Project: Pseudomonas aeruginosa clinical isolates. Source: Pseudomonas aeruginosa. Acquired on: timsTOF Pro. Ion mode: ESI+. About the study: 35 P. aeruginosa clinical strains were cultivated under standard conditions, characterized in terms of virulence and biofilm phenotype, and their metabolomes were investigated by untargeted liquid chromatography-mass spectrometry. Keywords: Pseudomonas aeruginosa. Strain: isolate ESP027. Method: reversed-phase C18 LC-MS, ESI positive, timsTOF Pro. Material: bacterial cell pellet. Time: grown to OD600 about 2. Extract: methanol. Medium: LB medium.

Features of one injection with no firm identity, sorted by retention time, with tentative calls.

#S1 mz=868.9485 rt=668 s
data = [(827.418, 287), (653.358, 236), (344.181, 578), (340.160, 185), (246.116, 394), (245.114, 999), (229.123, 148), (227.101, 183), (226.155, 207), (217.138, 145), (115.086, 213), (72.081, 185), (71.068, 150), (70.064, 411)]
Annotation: Small ions: 115.086 C5H11N2O+, 72.081 C4H10N+. No formula scored well. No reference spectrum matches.

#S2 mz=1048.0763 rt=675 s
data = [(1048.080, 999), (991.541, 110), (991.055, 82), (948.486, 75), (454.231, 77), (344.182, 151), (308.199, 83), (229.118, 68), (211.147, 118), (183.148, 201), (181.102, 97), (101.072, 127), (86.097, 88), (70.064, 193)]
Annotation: Small ions: 101.072 C4H9N2O+. No formula scored well. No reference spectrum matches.

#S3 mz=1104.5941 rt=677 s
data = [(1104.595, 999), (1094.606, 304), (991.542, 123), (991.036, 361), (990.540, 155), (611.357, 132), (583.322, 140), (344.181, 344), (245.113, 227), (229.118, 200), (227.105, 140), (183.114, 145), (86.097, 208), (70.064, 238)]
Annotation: Small ions: 86.097 C5H12N+. Commonly read as 86.097 (leucine or isoleucine immonium), though other structures fit. No formula scored well. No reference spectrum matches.

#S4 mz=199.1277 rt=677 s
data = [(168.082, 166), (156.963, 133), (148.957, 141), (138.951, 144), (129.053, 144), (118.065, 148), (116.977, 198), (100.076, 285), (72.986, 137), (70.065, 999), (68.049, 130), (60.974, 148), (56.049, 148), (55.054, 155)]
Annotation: Small ions: 70.065 C4H8N+, 55.054 C4H7+. Commonly read as 70.065 (proline immonium), though other structures fit. No formula scored well. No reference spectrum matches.

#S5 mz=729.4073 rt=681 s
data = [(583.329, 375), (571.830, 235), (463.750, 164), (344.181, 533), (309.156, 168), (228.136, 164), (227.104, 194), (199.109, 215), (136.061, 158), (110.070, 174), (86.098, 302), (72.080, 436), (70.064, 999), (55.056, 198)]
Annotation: Small ions: 72.080 C4H10N+. No formula scored well. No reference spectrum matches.

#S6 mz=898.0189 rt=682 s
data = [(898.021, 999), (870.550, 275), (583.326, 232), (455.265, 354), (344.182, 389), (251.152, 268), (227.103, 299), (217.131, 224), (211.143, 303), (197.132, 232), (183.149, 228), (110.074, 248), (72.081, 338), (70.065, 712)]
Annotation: Small ions: 72.081 C4H10N+, 70.065 C4H8N+. Commonly read as 70.065 (proline immonium), though other structures fit. No formula scored well. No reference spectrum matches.

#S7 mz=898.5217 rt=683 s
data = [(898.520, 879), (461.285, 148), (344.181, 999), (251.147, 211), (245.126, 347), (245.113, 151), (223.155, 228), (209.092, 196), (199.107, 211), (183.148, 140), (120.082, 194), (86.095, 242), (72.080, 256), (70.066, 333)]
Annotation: Small ions: 70.066 C4H8N+. Commonly read as 70.066 (proline immonium), though other structures fit. No formula scored well. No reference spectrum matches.

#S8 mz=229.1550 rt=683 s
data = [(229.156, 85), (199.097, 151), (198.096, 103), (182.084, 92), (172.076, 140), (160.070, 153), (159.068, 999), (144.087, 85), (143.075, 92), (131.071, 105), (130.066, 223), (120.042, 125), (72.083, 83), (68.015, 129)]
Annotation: No formula scored well. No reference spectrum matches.

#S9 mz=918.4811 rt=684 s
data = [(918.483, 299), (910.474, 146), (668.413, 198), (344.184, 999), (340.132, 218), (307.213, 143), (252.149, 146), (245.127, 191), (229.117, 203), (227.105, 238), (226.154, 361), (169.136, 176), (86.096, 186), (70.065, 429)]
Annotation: Small ions: 70.065 C4H8N+. Commonly read as 70.065 (proline immonium), though other structures fit. No formula scored well. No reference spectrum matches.

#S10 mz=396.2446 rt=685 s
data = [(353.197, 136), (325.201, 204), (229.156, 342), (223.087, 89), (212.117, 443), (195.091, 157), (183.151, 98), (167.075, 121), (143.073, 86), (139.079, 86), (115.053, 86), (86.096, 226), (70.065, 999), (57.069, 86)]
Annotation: Small ions: 70.065 C4H8N+, 57.069 C4H9+. Commonly read as 70.065 (proline immonium), though other structures fit. No formula scored well. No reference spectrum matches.

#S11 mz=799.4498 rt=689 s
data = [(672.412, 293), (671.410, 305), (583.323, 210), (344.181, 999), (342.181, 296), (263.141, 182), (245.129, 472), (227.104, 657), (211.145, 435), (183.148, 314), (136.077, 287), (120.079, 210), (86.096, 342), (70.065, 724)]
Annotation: Small ions: 136.077 C8H10NO+, 70.065 C4H8N+. Commonly read as 136.077 (tyrosine immonium), 70.065 (proline immonium), though other structures fit. No formula scored well. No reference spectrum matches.

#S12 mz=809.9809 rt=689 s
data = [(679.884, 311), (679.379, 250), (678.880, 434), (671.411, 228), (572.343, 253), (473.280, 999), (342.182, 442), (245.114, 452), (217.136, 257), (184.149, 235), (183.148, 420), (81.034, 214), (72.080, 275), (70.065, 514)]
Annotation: Small ions: 81.034 C5H5O+, 70.065 C4H8N+. Commonly read as 70.065 (proline immonium), though other structures fit. No formula scored well. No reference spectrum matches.

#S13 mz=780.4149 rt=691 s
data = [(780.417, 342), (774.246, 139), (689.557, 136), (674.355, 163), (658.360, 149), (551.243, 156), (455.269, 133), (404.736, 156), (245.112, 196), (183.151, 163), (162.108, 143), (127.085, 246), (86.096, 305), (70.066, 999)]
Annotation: Small ions: 86.096 C5H12N+. Commonly read as 86.096 (leucine or isoleucine immonium), though other structures fit. No formula scored well. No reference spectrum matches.

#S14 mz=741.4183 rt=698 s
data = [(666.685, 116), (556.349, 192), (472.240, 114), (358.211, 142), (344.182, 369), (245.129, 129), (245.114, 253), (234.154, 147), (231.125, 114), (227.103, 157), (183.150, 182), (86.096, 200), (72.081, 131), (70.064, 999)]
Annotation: Small ions: 86.096 C5H12N+, 72.081 C4H10N+. Commonly read as 86.096 (leucine or isoleucine immonium), though other structures fit. No formula scored well. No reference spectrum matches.

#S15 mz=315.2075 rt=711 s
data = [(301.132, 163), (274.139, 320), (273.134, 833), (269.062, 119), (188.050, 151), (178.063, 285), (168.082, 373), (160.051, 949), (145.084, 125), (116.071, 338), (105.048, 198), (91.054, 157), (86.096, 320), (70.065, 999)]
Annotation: Small ions: 116.071 C5H10NO2+, 91.054 C7H7+, 86.096 C5H12N+, 70.065 C4H8N+. Commonly read as 91.054 (benzyl or tropylium), 86.096 (leucine or isoleucine immonium), 70.065 (proline immonium), though other structures fit. No formula scored well. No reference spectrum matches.

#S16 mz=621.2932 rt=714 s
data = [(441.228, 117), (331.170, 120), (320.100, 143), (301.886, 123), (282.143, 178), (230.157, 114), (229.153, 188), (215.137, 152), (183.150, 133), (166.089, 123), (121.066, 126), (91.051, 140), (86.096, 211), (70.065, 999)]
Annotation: Small ions: 86.096 C5H12N+, 70.065 C4H8N+. Commonly read as 86.096 (leucine or isoleucine immonium), 70.065 (proline immonium), though other structures fit. No formula scored well. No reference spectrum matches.

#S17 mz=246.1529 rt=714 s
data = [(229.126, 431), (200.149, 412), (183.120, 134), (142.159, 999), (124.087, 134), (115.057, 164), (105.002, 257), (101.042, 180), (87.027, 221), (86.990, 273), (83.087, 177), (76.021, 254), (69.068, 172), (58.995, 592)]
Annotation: C12H24NO2S+; most likely C12H23NO2S as [M+H]+. No structure assigned. Class: Carboxylic acids and derivatives. Estimated probability 0.76.
Peak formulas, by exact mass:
58.995: C2H3S+
76.021: C2H6NS+
86.990: C3H3OS+
87.027: C4H7S+
101.042: C5H9S+
142.159: C9H20N+
183.120: C11H19S+ (loss of CH5NO2)
229.126: C12H21O2S+ (loss of NH3)

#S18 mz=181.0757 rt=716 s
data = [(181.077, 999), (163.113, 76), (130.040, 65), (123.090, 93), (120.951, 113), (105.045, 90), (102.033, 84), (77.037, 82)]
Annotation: Tentative composition C12H9N2+.

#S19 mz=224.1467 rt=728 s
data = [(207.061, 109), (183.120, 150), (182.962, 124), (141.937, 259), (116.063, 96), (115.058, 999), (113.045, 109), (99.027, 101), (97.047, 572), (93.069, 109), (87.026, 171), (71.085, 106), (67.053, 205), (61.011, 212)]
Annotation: Tentative composition C13H22NS+. Estimated probability 0.56.
Peak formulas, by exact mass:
61.011: C2H5S+
71.085: C5H11+
87.026: C4H7S+
99.027: C5H7S+
115.058: C6H11S+
183.120: C11H19S+ (loss of C2H3N)

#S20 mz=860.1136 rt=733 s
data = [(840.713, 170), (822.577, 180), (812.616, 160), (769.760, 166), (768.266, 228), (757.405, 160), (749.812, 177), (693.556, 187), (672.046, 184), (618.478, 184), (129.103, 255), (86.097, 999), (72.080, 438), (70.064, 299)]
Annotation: Small ions: 86.097 C5H12N+. Commonly read as 86.097 (leucine or isoleucine immonium), though other structures fit. No formula scored well. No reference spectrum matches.

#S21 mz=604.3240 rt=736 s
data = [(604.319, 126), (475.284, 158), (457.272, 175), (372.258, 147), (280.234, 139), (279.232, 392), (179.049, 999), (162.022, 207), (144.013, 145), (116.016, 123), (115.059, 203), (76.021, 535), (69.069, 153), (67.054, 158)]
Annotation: Small ions: 67.054 C5H7+. No formula scored well. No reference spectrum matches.

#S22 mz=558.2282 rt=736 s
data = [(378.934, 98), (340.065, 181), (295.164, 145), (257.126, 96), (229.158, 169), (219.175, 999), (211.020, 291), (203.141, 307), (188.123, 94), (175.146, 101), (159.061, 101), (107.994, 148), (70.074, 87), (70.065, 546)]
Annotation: C25H40N3O7S2+; most likely C25H39N3O7S2 as [M+H]+. No structure assigned. This scan alone may not settle the call. Estimated probability 0.73.
Candidates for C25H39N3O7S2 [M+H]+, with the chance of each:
CC(C)(C)c1cc(CSSCC(NC(=O)CCC(N)C(=O)O)C(=O)NCC(=O)O)cc(C(C)(C)C)c1O (in silico): 14%
other: 86%
Peak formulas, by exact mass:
70.065: C4H8N+
188.123: C8H18N3S+
219.175: C15H23O+
229.158: C16H21O+

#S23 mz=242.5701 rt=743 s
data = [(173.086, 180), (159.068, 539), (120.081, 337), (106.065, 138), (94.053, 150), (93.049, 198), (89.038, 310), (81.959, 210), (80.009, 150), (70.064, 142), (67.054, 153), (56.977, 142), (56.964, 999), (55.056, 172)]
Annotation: No formula scored well. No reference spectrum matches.

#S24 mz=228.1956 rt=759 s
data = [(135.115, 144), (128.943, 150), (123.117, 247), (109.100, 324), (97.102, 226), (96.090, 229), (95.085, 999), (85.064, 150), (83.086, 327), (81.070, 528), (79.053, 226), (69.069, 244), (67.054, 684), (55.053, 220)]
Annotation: The ion is C13H26NO2+. This scan alone may not settle the call. Estimated probability 0.96.
Peak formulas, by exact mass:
55.053: C4H7+
67.054: C5H7+
69.069: C5H9+
81.070: C6H9+
83.086: C6H11+
95.085: C7H11+
97.102: C7H13+
109.100: C8H13+
123.117: C9H15+

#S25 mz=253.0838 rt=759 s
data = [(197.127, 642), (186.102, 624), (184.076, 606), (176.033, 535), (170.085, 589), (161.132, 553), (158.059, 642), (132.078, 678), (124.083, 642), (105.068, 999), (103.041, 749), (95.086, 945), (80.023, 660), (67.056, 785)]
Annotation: Small ions: 95.086 C7H11+. No formula scored well. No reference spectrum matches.

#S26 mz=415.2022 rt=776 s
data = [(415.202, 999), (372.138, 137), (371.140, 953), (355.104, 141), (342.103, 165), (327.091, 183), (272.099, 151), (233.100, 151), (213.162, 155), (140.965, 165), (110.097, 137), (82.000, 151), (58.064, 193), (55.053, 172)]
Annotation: Tentative composition C26H27N2O3+.

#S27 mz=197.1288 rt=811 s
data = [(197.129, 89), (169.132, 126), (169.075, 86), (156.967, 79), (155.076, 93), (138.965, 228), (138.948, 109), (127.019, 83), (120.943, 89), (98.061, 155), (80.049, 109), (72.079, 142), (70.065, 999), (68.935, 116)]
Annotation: C10H17N2O2+; most likely C10H16N2O2 as [M+H]+. No structure assigned. Estimated probability 0.80.
Peak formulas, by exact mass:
70.065: C4H8N+
80.049: C5H6N+
98.061: C5H8NO+ (loss of C5H9NO)
197.129: C10H17N2O2+ (precursor)

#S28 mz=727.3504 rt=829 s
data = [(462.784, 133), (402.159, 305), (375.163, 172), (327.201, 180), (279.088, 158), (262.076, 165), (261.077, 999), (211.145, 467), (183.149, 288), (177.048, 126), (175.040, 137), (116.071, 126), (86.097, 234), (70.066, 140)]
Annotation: Small ions: 116.071 C5H10NO2+, 86.097 C5H12N+, 70.066 C4H8N+. Commonly read as 86.097 (leucine or isoleucine immonium), though other structures fit. No formula scored well. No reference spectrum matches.

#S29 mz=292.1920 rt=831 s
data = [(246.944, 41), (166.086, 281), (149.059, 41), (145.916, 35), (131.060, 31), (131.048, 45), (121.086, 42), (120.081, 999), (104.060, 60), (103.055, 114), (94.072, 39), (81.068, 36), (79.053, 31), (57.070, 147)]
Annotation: Tentatively Phe-C8:0, CCCCCCCC(=O)NC(Cc1ccccc1)C(=O)O (C17H25NO3, [M+H]+). Class: Carboxylic acids and derivatives. Estimated probability 0.70.
Candidates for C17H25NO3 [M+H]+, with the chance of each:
Phe-C8:0, CCCCCCCC(=O)NC(Cc1ccccc1)C(=O)O: 70%
other: 30%
Peak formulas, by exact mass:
57.070: C4H9+
103.055: C8H7+
120.081: C8H10N+
166.086: C9H12NO2+
